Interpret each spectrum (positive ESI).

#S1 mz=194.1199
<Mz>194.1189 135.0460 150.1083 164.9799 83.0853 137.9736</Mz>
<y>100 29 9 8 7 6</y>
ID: Mass differences fit C3H9N to 135.0460. Retention 7.2 min.

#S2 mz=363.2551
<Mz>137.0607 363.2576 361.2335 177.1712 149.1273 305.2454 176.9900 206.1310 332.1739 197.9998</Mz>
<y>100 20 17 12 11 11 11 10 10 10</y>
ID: The ion is C22H35O4+. This scan alone may not settle the call. Retention 7.3 min.

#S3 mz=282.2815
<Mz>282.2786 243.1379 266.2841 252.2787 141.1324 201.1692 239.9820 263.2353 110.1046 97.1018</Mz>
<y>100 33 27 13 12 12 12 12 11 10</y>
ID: Ion formula probably C18H36NO+. This scan alone may not settle the call. Retention 7.2 min.

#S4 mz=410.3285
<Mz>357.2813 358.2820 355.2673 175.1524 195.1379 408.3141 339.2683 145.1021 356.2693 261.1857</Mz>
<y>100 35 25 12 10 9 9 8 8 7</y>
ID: Peaks explained: 357.2813 C24H37O2+, 339.2683 C24H35O+, 195.1379 C12H19O2+. Likely ChenoDeoxyCholic acid, CC(CCC(=O)O)C1CCC2C3C(O)CC4CC(O)CCC4(C)C3CCC12C or a close isomer (C24H40O4, [M+NH4]+). Retention 6.9 min.
Structure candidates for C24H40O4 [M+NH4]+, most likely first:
- Deoxycholic acid, CC(CCC(=O)O)C1CCC2C3CCC4CC(O)CCC4(C)C3CC(O)C12C (0.30)
- ChenoDeoxyCholic acid, CC(CCC(=O)O)C1CCC2C3C(O)CC4CC(O)CCC4(C)C3CCC12C (0.09)
- Hyodeoxycholic acid, CC(CCC(=O)O)C1CCC2C3CC(O)C4CC(O)CCC4(C)C3CCC12C (0.09)
- CC(CCC(=O)O)C1CCC2C3CCC4CC(O)CCC4(C)C3C(O)CC12C (0.05)
- not listed (0.47)

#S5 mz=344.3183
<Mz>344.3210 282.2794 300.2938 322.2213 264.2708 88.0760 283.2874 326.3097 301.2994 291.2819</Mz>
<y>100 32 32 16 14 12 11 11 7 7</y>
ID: Mass differences fit H2O to 326.3097. Fragments with one fitting formula: 88.0760 C4H10NO+. Retention 7.4 min.

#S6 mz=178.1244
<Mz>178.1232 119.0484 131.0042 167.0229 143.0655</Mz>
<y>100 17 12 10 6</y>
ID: The ion is C11H16NO+. This scan alone may not settle the call. Retention 7.1 min.

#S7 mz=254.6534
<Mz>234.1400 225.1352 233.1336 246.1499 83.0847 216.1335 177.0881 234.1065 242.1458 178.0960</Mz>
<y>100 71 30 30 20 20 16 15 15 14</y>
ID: Unknown. Retention 6.9 min.

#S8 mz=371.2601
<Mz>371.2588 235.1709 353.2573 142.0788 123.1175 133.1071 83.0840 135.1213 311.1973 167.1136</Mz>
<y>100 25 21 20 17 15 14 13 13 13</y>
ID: The ion is C24H35O3+. This scan alone may not settle the call. Retention 7.4 min.

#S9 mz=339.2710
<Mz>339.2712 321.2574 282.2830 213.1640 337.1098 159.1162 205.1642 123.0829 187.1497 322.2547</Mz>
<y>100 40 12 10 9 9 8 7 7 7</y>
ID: Ion formula probably C24H35O+. This scan alone may not settle the call. Retention 6.8 min.

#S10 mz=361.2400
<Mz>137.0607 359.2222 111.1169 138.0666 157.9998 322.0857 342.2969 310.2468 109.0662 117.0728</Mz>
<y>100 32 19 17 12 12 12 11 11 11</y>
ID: The ion is C22H33O4+. This scan alone may not settle the call. Retention 7.1 min.

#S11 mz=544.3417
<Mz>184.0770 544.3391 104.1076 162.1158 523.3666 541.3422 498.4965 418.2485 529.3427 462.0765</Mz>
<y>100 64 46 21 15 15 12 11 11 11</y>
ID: Fragments: 184.0770 C12H10NO+, 104.1076 C5H14NO+. Ion C28H51NO7P+, likely [M+H]+ of C28H50NO7P; structure open. Retention 7.3 min.

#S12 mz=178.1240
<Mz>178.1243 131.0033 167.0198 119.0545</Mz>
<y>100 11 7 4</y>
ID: Ion formula probably C11H16NO+. This scan alone may not settle the call. Retention 7.0 min.

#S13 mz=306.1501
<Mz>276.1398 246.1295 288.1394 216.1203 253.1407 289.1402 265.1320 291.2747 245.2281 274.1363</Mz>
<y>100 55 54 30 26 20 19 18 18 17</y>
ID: Ranked ion formulas (unconfirmed): C20H20NO2+ 0.87. If right, neutral C20H19NO2, [M+H]+. Under C20H20NO2+: assigned ions: 288.1394 C20H18NO+, 276.1398 C19H18NO+, 246.1295 C18H16N+. Mass differences fit H2O to 288.1394, CH2O to 276.1398, C2H4O2 to 246.1295. Retention 7.0 min.

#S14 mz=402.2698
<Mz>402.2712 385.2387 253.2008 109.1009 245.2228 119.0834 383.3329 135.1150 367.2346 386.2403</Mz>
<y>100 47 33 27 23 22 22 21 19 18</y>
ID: Mass differences fit H2O + NH3 to 367.2346. Retention 7.2 min.

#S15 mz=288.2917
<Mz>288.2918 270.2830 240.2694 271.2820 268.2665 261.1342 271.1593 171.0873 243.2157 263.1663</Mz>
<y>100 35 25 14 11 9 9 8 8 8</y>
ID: The ion is C17H38NO2+. This scan alone may not settle the call. Retention 6.7 min.

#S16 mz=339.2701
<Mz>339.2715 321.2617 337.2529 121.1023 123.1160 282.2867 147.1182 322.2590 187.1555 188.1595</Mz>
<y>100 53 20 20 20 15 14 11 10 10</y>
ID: Ion formula probably C24H35O+. This scan alone may not settle the call. Retention 6.9 min.

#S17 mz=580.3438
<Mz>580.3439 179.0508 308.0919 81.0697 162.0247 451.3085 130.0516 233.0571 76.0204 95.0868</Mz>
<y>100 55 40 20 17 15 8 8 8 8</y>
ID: Assigned ions: 95.0868 C7H11+, 81.0697 C6H9+, 76.0204 C2H6NS+. Tentatively CC(C)=CCCC(C)=CCCC(C)=CCCC(C)=CCSCC(NC(=O)CCC(N)C(=O)O)C(=O)NCC(=O)O or a related isomer (C30H49N3O6S, [M+H]+). Retention 7.4 min.
Structure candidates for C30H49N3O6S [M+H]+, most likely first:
- CC(C)=CCCC(C)=CCCC(C)=CCCC(C)=CCSCC(NC(=O)CCC(N)C(=O)O)C(=O)NCC(=O)O (0.61)
- CC(C)=CCCC(C)=CCCC(C)=CCCC(C)=CCNC(CCC(=O)NC(CS)C(=O)NCC(=O)O)C(=O)O (0.09)
- not listed (0.30)

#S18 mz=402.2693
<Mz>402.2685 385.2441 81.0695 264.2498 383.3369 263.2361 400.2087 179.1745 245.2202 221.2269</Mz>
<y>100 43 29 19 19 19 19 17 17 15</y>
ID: Mass differences fit NH3 to 385.2441. Retention 7.2 min.

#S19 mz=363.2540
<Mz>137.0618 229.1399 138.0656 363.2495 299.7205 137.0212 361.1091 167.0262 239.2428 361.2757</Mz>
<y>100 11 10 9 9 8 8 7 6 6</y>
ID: The ion is C22H35O4+. This scan alone may not settle the call. Much of the strong signal is not assigned to this ion. Retention 7.4 min.

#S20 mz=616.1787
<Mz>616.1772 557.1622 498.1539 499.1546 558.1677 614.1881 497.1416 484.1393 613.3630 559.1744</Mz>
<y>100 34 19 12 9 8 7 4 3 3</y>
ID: Mass differences fit C5H8O4 to 484.1393. Retention 7.4 min.

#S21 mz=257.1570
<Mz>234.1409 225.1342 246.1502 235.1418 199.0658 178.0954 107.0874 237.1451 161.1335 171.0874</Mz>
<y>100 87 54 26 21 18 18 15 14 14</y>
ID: No confident match or formula. Retention 6.8 min.

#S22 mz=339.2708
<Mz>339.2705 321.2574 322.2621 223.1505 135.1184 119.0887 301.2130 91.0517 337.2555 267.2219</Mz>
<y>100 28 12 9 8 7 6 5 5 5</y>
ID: Ion formula probably C24H35O+. This scan alone may not settle the call. Retention 6.8 min.

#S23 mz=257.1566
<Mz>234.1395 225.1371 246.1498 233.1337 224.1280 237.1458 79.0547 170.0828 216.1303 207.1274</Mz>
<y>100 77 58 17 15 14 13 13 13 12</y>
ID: Fragments with one fitting formula: 79.0547 C6H7+. Retention 6.8 min.

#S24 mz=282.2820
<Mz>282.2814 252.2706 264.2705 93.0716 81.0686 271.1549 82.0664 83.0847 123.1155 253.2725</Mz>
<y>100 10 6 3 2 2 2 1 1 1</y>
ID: Fragment formulas: 264.2705 C18H34N+, 252.2706 C17H34N+, 81.0686 C6H9+. Ion formula probably C18H36NO+. Retention 7.0 min.

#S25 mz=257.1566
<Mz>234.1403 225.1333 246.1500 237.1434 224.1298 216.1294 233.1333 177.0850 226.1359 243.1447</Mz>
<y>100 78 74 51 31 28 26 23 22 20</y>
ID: Unassigned. Retention 6.8 min.

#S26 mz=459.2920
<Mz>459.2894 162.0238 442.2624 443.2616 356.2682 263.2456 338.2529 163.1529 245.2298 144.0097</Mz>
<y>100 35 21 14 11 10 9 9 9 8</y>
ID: Mass differences fit NH3 to 442.2624. Retention 7.0 min.

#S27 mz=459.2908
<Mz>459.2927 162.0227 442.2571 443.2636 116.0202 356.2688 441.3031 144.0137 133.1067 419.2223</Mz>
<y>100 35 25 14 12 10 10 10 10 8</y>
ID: Unassigned. Retention 7.0 min.

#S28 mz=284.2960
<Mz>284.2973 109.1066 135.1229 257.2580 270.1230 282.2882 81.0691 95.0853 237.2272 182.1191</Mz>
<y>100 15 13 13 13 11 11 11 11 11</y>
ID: The ion is C18H38NO+. This scan alone may not settle the call. Retention 7.2 min.

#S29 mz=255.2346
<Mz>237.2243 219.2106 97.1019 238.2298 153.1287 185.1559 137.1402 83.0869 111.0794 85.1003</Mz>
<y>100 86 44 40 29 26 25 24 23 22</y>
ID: The ion is C16H31O2+. This scan alone may not settle the call. Retention 7.4 min.

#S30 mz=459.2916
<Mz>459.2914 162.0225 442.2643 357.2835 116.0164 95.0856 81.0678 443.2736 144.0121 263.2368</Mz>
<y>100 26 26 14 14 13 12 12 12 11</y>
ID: Ranked ion formulas (unconfirmed): C23H43N2O5S+ 0.15. Mass differences fit NH3 to 442.2643. Retention 7.0 min.

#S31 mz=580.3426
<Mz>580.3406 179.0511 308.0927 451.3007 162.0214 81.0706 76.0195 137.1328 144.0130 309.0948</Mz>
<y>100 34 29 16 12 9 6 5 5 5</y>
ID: Tentatively CC(C)=CCCC(C)=CCCC(C)=CCCC(C)=CCSCC(NC(=O)CCC(N)C(=O)O)C(=O)NCC(=O)O or a related isomer (C30H49N3O6S, [M+H]+). Class: Carboxylic acids and derivatives. Retention 7.4 min.
Structure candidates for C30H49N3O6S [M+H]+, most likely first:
- CC(C)=CCCC(C)=CCCC(C)=CCCC(C)=CCSCC(NC(=O)CCC(N)C(=O)O)C(=O)NCC(=O)O (0.60)
- CC(C)=CCCC(C)=CCCC(C)=CCCC(C)=CCNC(CCC(=O)NC(CS)C(=O)NCC(=O)O)C(=O)O (0.09)
- not listed (0.31)

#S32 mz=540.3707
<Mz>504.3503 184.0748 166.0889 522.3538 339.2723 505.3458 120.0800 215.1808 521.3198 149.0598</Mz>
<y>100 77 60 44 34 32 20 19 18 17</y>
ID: Mass differences fit 2 H2O to 504.3503. Retention 7.3 min.

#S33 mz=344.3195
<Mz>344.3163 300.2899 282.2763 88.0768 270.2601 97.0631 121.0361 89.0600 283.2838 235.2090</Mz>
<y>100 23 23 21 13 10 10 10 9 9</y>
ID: The ion is C20H42NO3+. This scan alone may not settle the call. Retention 7.4 min.

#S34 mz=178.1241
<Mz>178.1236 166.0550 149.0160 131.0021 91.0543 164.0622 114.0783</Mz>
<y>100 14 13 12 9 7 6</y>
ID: The ion is C11H16NO+. This scan alone may not settle the call. Retention 7.0 min.

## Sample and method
Organism or sample type: Mus musculus
Mass spectrometer: maXis
Time: 11 months
Treatment: high-fat diet
Health: NASH, HCC, CD8KO
Strain: C57Bl/6
Antibiotics: none
Method: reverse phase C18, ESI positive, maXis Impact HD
Genotype: Cd8a knockout
Material: feces
Extract: ethanol-water (9:1)
Dataset: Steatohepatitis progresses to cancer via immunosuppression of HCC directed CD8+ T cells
